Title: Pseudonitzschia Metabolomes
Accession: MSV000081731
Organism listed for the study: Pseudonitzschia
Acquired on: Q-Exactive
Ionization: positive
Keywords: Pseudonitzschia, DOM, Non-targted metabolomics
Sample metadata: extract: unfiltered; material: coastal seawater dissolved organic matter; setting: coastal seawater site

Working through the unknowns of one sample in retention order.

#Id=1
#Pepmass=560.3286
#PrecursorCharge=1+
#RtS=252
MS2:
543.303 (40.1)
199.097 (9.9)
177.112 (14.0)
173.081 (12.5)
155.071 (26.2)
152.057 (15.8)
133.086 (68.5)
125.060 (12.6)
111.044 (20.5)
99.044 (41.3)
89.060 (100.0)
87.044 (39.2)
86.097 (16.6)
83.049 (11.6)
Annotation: By mass alone: 155.071 C8H11O3+, 133.086 C6H13O3+, 125.060 C7H9O2+, 111.044 C6H7O2+, 99.044 C5H7O2+, 89.060 C4H9O2+, 87.044 C4H7O2+, 86.097 C5H12N+, 83.049 C5H7O+. Commonly read as 133.086 (polyethylene glycol unit), 89.060 (polyethylene glycol unit), though other structures fit. No confident formula. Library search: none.

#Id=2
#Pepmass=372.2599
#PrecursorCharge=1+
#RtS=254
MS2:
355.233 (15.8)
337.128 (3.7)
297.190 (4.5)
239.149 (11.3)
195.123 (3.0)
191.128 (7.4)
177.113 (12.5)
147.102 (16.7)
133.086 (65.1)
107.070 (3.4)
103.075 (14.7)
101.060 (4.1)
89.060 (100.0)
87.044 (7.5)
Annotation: By mass alone: 147.102 C7H15O3+, 133.086 C6H13O3+, 103.075 C5H11O2+, 89.060 C4H9O2+, 87.044 C4H7O2+. Commonly read as 133.086 (polyethylene glycol unit), 89.060 (polyethylene glycol unit), though other structures fit. No confident formula. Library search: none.

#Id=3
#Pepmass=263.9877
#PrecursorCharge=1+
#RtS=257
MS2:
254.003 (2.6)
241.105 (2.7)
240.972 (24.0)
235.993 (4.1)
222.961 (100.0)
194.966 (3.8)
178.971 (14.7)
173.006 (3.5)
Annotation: Reads as inorganic or metal-containing ion. Confidence 0.80.

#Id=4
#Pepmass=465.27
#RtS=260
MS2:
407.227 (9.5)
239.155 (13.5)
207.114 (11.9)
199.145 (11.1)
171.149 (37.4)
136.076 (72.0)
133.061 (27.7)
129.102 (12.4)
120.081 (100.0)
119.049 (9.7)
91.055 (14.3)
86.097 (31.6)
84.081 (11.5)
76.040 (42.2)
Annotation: By mass alone: 171.149 C9H19N2O+, 136.076 C8H10NO+, 129.102 C6H13N2O+, 120.081 C8H10N+, 91.055 C7H7+, 86.097 C5H12N+, 84.081 C5H10N+, 76.040 C2H6NO2+. Commonly read as 136.076 (tyrosine immonium), 120.081 (phenylalanine immonium), 86.097 (leucine or isoleucine immonium), though other structures fit. No confident formula. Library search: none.

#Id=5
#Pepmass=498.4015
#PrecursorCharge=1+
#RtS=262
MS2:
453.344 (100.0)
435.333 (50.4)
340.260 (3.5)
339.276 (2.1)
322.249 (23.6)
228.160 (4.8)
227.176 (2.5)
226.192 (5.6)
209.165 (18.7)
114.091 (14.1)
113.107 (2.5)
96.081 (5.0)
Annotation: By mass alone: 114.091 C6H12NO+. No confident formula. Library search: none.

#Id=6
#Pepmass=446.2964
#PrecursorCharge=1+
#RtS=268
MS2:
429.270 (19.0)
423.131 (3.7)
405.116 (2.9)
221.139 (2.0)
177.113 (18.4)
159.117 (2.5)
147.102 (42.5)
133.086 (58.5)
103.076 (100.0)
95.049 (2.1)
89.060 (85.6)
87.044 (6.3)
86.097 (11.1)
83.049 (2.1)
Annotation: By mass alone: 147.102 C7H15O3+, 133.086 C6H13O3+, 103.076 C5H11O2+, 89.060 C4H9O2+, 87.044 C4H7O2+, 86.097 C5H12N+. Commonly read as 133.086 (polyethylene glycol unit), 89.060 (polyethylene glycol unit), though other structures fit. No confident formula. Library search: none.

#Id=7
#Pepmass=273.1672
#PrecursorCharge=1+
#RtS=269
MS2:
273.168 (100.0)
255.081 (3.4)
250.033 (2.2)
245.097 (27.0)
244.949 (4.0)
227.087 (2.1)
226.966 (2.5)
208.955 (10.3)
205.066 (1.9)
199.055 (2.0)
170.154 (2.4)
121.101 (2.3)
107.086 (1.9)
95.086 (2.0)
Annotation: By mass alone: 170.154 C10H20NO+, 121.101 C9H13+, 107.086 C8H11+, 95.086 C7H11+. No confident formula. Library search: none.

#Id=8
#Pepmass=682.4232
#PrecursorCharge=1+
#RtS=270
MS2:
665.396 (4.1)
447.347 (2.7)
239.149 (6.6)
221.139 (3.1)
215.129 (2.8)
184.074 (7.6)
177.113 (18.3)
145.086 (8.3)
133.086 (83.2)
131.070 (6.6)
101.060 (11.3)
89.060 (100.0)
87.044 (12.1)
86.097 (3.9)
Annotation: By mass alone: 145.086 C7H13O3+, 133.086 C6H13O3+, 101.060 C5H9O2+, 89.060 C4H9O2+, 87.044 C4H7O2+. Commonly read as 133.086 (polyethylene glycol unit), 89.060 (polyethylene glycol unit), though other structures fit. No confident formula. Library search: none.

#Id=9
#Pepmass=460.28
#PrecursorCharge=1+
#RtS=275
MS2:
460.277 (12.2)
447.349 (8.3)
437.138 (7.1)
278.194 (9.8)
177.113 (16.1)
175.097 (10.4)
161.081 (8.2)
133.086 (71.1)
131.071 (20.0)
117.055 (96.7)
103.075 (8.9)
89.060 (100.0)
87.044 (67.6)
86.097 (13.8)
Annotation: By mass alone: 133.086 C6H13O3+, 131.071 C6H11O3+, 117.055 C5H9O3+, 103.075 C5H11O2+, 89.060 C4H9O2+, 87.044 C4H7O2+, 86.097 C5H12N+. Commonly read as 133.086 (polyethylene glycol unit), 89.060 (polyethylene glycol unit), though other structures fit. No confident formula. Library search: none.

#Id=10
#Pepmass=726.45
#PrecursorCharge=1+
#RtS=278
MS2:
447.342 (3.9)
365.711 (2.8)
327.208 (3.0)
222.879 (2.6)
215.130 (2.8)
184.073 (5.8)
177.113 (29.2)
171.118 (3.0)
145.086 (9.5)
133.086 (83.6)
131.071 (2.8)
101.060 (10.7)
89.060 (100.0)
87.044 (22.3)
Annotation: By mass alone: 133.086 C6H13O3+, 101.060 C5H9O2+, 89.060 C4H9O2+, 87.044 C4H7O2+. Commonly read as 133.086 (polyethylene glycol unit), 89.060 (polyethylene glycol unit), though other structures fit. No confident formula. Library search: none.

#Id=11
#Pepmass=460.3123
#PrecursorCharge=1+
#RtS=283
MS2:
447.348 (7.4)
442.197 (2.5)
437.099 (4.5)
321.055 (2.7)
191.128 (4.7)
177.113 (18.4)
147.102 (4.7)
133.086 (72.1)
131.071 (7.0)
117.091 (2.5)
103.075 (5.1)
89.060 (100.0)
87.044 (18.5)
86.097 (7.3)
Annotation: By mass alone: 133.086 C6H13O3+, 131.071 C6H11O3+, 103.075 C5H11O2+, 89.060 C4H9O2+, 87.044 C4H7O2+, 86.097 C5H12N+. Commonly read as 133.086 (polyethylene glycol unit), 89.060 (polyethylene glycol unit), though other structures fit. No confident formula. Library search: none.

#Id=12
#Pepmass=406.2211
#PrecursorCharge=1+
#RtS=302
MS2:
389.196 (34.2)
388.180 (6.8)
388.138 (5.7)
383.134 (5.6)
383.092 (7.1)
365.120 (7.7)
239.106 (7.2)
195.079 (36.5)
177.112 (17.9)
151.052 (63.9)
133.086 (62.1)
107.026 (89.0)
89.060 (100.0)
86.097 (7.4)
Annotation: By mass alone: 133.086 C6H13O3+, 89.060 C4H9O2+, 86.097 C5H12N+. Commonly read as 133.086 (polyethylene glycol unit), 89.060 (polyethylene glycol unit), though other structures fit. No confident formula. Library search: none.

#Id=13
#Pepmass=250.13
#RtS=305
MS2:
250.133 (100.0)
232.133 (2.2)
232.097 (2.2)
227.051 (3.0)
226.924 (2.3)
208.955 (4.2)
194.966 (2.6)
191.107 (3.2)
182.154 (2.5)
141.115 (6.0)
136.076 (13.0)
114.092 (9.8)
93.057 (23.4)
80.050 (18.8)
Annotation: By mass alone: 114.092 C6H12NO+, 80.050 C5H6N+. No confident formula. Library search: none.

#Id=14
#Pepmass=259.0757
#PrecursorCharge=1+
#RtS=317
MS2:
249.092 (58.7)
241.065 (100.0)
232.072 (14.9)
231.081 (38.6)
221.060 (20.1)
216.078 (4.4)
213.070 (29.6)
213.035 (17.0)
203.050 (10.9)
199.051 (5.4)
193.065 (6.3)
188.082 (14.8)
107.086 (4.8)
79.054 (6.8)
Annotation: By mass alone: 79.054 C6H7+. No confident formula. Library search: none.

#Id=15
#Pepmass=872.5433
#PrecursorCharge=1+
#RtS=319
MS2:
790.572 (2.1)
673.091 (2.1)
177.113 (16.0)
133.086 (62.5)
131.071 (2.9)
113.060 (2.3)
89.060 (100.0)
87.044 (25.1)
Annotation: By mass alone: 133.086 C6H13O3+, 89.060 C4H9O2+, 87.044 C4H7O2+. Commonly read as 133.086 (polyethylene glycol unit), 89.060 (polyethylene glycol unit), though other structures fit. No confident formula. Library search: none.

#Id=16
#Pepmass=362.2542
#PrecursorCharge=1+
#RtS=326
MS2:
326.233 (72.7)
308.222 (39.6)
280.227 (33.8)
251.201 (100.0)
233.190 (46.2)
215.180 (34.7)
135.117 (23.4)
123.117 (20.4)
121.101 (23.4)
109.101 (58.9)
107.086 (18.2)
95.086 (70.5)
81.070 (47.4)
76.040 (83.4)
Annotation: By mass alone: 135.117 C10H15+, 123.117 C9H15+, 121.101 C9H13+, 109.101 C8H13+, 107.086 C8H11+, 95.086 C7H11+, 81.070 C6H9+, 76.040 C2H6NO2+. No confident formula. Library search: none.

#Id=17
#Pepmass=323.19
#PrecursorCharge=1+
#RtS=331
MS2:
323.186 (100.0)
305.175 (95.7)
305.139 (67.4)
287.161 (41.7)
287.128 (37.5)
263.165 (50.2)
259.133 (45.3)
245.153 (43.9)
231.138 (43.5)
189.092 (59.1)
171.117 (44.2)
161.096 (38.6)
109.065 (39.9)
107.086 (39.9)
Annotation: By mass alone: 171.117 C13H15+, 109.065 C7H9O+, 107.086 C8H11+. No confident formula. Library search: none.

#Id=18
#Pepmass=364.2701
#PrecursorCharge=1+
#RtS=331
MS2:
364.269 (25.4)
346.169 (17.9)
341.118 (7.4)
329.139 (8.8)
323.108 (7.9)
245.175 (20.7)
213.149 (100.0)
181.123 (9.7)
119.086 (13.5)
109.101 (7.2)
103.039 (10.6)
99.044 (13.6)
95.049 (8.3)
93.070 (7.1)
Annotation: By mass alone: 119.086 C9H11+, 109.101 C8H13+, 103.039 C4H7O3+, 99.044 C5H7O2+, 95.049 C6H7O+, 93.070 C7H9+. No confident formula. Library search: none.

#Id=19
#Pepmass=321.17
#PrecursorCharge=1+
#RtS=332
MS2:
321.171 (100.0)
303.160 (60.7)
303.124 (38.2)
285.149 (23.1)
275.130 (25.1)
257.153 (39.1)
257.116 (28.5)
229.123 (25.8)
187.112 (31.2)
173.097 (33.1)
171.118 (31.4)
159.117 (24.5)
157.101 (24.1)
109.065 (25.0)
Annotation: By mass alone: 171.118 C13H15+, 159.117 C12H15+, 157.101 C12H13+, 109.065 C7H9O+. No confident formula. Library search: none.

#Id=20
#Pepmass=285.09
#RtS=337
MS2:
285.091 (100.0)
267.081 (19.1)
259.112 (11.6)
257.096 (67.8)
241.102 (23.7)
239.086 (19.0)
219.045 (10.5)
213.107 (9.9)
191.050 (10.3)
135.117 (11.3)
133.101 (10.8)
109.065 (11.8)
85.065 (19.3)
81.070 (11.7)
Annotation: By mass alone: 135.117 C10H15+, 133.101 C10H13+, 109.065 C7H9O+, 85.065 C5H9O+, 81.070 C6H9+. No confident formula. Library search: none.

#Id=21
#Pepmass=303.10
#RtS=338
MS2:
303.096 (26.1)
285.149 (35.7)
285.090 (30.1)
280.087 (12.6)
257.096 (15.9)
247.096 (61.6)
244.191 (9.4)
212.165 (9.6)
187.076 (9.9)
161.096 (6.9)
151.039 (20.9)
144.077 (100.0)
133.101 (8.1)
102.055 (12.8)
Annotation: By mass alone: 133.101 C10H13+, 102.055 C4H8NO2+. No confident formula. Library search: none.

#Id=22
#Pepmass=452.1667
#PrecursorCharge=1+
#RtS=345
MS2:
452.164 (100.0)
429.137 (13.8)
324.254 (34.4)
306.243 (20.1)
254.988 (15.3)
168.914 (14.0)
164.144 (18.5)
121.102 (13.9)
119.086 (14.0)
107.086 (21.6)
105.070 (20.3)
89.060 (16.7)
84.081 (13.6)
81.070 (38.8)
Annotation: By mass alone: 164.144 C11H18N+, 121.102 C9H13+, 119.086 C9H11+, 107.086 C8H11+, 105.070 C8H9+, 89.060 C4H9O2+, 84.081 C5H10N+, 81.070 C6H9+. Commonly read as 89.060 (polyethylene glycol unit), 84.081 (lysine or pipecolate immonium), though other structures fit. No confident formula. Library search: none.

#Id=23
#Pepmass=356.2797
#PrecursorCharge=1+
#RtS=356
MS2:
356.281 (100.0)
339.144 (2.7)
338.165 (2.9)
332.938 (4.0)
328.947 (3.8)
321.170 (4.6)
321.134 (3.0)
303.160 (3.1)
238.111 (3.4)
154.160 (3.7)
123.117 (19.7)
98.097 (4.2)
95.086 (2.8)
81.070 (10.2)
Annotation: By mass alone: 154.160 C10H20N+, 123.117 C9H15+, 98.097 C6H12N+, 95.086 C7H11+, 81.070 C6H9+. No confident formula. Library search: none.

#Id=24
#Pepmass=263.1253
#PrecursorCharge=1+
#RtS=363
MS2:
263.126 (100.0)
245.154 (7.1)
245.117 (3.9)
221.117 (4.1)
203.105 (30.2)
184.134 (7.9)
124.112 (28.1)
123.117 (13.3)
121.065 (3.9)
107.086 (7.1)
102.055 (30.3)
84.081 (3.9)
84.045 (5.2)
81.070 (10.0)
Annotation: By mass alone: 124.112 C8H14N+, 123.117 C9H15+, 121.065 C8H9O+, 107.086 C8H11+, 102.055 C4H8NO2+, 84.081 C5H10N+, 84.045 C4H6NO+, 81.070 C6H9+. Commonly read as 84.045 (glutamate or glutamine fragment), though other structures fit. No confident formula. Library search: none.

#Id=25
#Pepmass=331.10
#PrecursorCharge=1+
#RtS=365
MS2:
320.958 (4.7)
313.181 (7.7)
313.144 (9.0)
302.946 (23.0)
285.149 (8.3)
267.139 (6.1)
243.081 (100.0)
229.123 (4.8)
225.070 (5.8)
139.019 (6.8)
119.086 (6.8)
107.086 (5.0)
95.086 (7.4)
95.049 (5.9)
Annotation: By mass alone: 119.086 C9H11+, 107.086 C8H11+, 95.086 C7H11+, 95.049 C6H7O+. No confident formula. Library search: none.

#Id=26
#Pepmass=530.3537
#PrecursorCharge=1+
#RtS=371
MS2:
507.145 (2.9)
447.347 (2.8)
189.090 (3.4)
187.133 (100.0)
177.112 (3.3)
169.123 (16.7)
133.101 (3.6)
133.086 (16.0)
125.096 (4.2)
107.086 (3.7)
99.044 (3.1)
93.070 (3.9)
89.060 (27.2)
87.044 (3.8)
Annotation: By mass alone: 169.123 C10H17O2+, 89.060 C4H9O2+. Commonly read as 89.060 (polyethylene glycol unit), though other structures fit. No confident formula. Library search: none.

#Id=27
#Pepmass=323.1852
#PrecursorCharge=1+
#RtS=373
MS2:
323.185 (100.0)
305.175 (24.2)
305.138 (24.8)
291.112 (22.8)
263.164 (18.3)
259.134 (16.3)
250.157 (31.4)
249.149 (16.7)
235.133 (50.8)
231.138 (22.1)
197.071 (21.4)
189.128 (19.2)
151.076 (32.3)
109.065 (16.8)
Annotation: By mass alone: 109.065 C7H9O+. No confident formula. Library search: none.

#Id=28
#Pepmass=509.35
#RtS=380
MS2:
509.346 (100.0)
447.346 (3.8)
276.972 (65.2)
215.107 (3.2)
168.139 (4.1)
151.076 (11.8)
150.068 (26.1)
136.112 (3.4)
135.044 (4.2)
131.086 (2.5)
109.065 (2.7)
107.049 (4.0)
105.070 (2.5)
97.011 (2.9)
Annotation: By mass alone: 168.139 C10H18NO+, 136.112 C9H14N+, 107.049 C7H7O+. No confident formula. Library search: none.

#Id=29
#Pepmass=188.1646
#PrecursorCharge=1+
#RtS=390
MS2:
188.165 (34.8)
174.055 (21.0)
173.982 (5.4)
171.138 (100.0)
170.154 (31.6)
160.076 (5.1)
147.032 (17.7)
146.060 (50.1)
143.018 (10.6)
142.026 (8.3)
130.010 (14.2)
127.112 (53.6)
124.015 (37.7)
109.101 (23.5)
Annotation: By mass alone: 171.138 C10H19O2+, 170.154 C10H20NO+, 127.112 C8H15O+. No confident formula. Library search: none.
